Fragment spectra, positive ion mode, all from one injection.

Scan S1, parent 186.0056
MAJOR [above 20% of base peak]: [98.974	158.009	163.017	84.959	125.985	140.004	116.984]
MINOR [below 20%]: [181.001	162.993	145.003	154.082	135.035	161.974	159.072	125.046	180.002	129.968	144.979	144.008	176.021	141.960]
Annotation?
Probably not a sample metabolite as such: calcium adduct ion, CaC6H7N2ONa+. (p = 0.91). Retention time: 0.8 min.

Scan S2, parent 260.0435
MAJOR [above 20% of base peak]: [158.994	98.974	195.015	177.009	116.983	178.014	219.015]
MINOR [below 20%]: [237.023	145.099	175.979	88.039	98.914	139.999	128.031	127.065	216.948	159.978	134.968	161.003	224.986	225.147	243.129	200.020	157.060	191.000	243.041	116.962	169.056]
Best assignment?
Probably not a sample metabolite as such: calcium adduct ion, CaC8H14NO6+. This scan alone may not settle the call. (p = 0.93). Retention time: 0.7 min.

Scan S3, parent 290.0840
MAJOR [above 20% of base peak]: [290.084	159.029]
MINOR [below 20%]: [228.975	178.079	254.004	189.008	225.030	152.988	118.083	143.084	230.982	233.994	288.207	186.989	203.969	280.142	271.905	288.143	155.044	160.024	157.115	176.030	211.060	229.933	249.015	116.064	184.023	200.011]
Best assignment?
Tentative composition C10H13N5NaO4+. This ion alone may not settle the call. Retention time: 0.9 min.

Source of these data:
Species: Mus musculus
MS platform: Bruker impact HD (Q-TOF)
Preparation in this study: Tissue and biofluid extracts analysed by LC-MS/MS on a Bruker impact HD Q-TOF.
Time: embryonic day 17.5
Project: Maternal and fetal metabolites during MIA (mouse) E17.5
